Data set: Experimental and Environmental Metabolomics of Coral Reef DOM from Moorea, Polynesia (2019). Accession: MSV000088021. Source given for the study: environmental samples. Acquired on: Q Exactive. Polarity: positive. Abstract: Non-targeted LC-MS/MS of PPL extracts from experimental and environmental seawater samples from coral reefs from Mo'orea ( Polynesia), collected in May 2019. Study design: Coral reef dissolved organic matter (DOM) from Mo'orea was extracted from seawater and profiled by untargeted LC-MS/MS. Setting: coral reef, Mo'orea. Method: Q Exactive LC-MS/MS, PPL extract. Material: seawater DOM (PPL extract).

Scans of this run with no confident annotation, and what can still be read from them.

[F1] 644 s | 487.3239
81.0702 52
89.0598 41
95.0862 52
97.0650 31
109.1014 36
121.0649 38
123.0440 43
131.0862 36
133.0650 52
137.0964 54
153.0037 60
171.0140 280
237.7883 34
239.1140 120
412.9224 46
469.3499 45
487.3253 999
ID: Likely formula C24H48O8 ([M+Na]+, ion C24H48NaO8+). This ion alone may not settle the call.
Annotated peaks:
  487.3253: precursor
  171.0140: C3H7O8+
  153.0037: C3H5O7+
  137.0964: C9H13O+
  133.0650: C9H9O+
  131.0862: C10H11+
  123.0440: C7H7O2+
  121.0649: C8H9O+
  109.1014: C8H13+
  97.0650: C6H9O+
  95.0862: C7H11+
  89.0598: C4H9O2+
  81.0702: C6H9+

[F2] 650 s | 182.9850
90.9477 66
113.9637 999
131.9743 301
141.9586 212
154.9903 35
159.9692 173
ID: Likely inorganic or metal-containing ion.

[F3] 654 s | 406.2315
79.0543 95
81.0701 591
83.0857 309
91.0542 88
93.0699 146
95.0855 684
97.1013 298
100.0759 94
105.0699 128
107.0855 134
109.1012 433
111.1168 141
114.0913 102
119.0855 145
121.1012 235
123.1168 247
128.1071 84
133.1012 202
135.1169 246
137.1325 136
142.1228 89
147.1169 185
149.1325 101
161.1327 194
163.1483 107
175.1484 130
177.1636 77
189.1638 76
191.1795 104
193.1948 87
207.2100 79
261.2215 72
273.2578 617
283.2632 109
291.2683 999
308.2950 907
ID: Low-mass fragments fit 163.1483 C12H19+, 161.1327 C12H17+, 149.1325 C11H17+, 147.1169 C11H15+, 142.1228 C8H16NO+, 137.1325 C10H17+, 135.1169 C10H15+, 133.1012 C10H13+, 128.1071 C7H14NO+, 123.1168 C9H15+, 121.1012 C9H13+, 119.0855 C9H11+, 111.1168 C8H15+, 109.1012 C8H13+, 107.0855 C8H11+, 105.0699 C8H9+, 100.0759 C5H10NO+, 97.1013 C7H13+, 95.0855 C7H11+, 93.0699 C7H9+, 91.0542 C7H7+, 83.0857 C6H11+, 81.0701 C6H9+, 79.0543 C6H7+. No confident formula. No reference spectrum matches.

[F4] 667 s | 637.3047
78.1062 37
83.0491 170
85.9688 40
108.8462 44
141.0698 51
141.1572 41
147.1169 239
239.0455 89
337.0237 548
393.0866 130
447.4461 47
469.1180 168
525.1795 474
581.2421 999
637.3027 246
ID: Best ion formula, uncertain: C33H51O8P2+.
Annotated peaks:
  637.3027: precursor
  581.2421: C29H43O8P2+
  525.1795: C25H35O8P2+
  469.1180: C21H27O8P2+
  393.0866: C15H23O8P2+
  337.0237: C11H15O8P2+
  239.0455: C4H17O7P2+
  147.1169: C11H15+
  141.0698: C11H9+
  83.0491: C5H7O+

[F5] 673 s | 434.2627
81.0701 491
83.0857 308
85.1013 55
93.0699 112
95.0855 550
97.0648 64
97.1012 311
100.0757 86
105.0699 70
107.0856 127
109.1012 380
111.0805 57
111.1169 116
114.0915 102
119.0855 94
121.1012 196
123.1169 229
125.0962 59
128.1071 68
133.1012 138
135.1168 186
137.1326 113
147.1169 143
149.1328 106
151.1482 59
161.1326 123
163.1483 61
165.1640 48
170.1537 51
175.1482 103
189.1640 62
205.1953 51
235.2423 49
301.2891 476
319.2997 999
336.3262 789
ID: Low-mass fragments fit 163.1483 C12H19+, 161.1326 C12H17+, 151.1482 C11H19+, 149.1328 C11H17+, 147.1169 C11H15+, 137.1326 C10H17+, 135.1168 C10H15+, 133.1012 C10H13+, 128.1071 C7H14NO+, 125.0962 C8H13O+, 123.1169 C9H15+, 121.1012 C9H13+, 119.0855 C9H11+, 114.0915 C6H12NO+, 111.1169 C8H15+, 111.0805 C7H11O+, 109.1012 C8H13+, 107.0856 C8H11+, 105.0699 C8H9+, 100.0757 C5H10NO+, 97.1012 C7H13+, 97.0648 C6H9O+, 95.0855 C7H11+, 93.0699 C7H9+, 85.1013 C6H13+, 83.0857 C6H11+, 81.0701 C6H9+. No confident formula. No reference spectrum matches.

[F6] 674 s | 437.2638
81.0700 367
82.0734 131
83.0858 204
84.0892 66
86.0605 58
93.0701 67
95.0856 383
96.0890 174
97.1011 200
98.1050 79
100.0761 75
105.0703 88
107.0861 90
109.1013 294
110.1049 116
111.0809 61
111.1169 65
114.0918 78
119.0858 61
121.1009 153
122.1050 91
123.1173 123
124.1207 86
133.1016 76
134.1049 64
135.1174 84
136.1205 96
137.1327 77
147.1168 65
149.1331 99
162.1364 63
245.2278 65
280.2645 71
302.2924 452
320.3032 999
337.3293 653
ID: Low-mass fragments fit 149.1331 C11H17+, 147.1168 C11H15+, 137.1327 C10H17+, 135.1174 C10H15+, 133.1016 C10H13+, 123.1173 C9H15+, 121.1009 C9H13+, 119.0858 C9H11+, 114.0918 C6H12NO+, 111.1169 C8H15+, 111.0809 C7H11O+, 109.1013 C8H13+, 107.0861 C8H11+, 105.0703 C8H9+, 100.0761 C5H10NO+, 97.1011 C7H13+, 95.0856 C7H11+, 93.0701 C7H9+, 86.0605 C4H8NO+, 83.0858 C6H11+, 81.0700 C6H9+. No confident formula. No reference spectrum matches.

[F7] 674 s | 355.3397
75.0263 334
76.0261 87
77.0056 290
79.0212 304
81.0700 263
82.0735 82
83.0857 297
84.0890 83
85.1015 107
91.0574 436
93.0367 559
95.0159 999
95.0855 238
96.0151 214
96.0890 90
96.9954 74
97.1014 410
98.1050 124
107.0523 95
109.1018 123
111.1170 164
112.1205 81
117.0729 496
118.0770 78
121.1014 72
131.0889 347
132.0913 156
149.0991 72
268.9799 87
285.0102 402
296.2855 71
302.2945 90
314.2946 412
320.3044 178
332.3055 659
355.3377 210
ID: Low-mass fragments fit 121.1014 C9H13+, 111.1170 C8H15+, 109.1018 C8H13+, 97.1014 C7H13+, 95.0855 C7H11+, 85.1015 C6H13+, 83.0857 C6H11+, 81.0700 C6H9+. No confident formula. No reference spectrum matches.

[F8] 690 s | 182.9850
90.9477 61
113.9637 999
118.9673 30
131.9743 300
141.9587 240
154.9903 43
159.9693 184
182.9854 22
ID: Likely inorganic or metal-containing ion.

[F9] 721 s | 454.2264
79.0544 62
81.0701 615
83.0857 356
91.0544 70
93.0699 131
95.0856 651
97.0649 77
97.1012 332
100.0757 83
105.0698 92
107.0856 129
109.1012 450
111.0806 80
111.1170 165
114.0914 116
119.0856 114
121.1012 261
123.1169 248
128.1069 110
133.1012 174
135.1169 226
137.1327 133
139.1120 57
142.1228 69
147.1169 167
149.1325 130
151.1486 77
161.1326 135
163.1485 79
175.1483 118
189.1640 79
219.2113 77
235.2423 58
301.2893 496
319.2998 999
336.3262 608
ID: Low-mass fragments fit 163.1485 C12H19+, 161.1326 C12H17+, 151.1486 C11H19+, 149.1325 C11H17+, 147.1169 C11H15+, 142.1228 C8H16NO+, 139.1120 C9H15O+, 137.1327 C10H17+, 135.1169 C10H15+, 133.1012 C10H13+, 123.1169 C9H15+, 121.1012 C9H13+, 119.0856 C9H11+, 114.0914 C6H12NO+, 111.1170 C8H15+, 111.0806 C7H11O+, 109.1012 C8H13+, 107.0856 C8H11+, 105.0698 C8H9+, 100.0757 C5H10NO+, 97.1012 C7H13+, 97.0649 C6H9O+, 95.0856 C7H11+, 93.0699 C7H9+, 91.0544 C7H7+, 83.0857 C6H11+, 81.0701 C6H9+, 79.0544 C6H7+. No confident formula. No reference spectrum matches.

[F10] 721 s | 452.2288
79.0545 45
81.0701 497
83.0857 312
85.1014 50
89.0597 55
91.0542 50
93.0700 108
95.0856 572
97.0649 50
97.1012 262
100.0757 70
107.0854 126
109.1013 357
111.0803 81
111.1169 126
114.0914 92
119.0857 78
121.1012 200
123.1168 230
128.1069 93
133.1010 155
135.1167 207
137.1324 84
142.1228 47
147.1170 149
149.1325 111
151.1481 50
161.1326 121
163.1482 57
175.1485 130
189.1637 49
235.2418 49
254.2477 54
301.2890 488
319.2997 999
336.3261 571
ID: Low-mass fragments fit 163.1482 C12H19+, 161.1326 C12H17+, 149.1325 C11H17+, 147.1170 C11H15+, 137.1324 C10H17+, 135.1167 C10H15+, 133.1010 C10H13+, 123.1168 C9H15+, 121.1012 C9H13+, 119.0857 C9H11+, 114.0914 C6H12NO+, 111.1169 C8H15+, 109.1013 C8H13+, 107.0854 C8H11+, 100.0757 C5H10NO+, 97.1012 C7H13+, 97.0649 C6H9O+, 95.0856 C7H11+, 93.0700 C7H9+, 91.0542 C7H7+, 89.0597 C4H9O2+, 83.0857 C6H11+, 81.0701 C6H9+. No confident formula. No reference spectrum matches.

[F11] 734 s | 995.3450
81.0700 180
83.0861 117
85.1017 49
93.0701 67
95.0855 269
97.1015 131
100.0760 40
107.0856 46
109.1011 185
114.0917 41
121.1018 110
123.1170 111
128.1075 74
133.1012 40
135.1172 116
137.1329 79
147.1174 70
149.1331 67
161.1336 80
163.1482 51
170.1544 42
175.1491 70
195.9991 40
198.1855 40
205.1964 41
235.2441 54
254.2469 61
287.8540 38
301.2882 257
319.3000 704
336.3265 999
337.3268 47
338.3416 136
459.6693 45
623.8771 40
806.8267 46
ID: Low-mass fragments fit 163.1482 C12H19+, 149.1331 C11H17+, 147.1174 C11H15+, 137.1329 C10H17+, 135.1172 C10H15+, 128.1075 C7H14NO+, 123.1170 C9H15+, 121.1018 C9H13+, 109.1011 C8H13+, 97.1015 C7H13+, 95.0855 C7H11+, 93.0701 C7H9+, 83.0861 C6H11+, 81.0700 C6H9+. No confident formula. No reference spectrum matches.

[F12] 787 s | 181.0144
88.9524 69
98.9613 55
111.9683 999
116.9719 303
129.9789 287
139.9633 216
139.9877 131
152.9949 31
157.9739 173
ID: Likely inorganic or metal-containing ion.

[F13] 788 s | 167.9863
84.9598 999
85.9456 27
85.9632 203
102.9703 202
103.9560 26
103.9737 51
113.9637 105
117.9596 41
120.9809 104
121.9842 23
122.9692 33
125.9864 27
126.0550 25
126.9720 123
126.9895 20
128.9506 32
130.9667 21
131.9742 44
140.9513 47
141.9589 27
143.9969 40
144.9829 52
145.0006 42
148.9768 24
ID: Likely inorganic or metal-containing ion.

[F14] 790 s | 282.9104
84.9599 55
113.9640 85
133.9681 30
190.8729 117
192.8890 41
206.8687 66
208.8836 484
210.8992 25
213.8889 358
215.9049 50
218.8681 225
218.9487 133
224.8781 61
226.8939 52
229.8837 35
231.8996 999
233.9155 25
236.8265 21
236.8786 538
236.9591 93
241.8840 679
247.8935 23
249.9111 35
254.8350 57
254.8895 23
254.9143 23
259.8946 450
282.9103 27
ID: Likely inorganic or metal-containing ion.
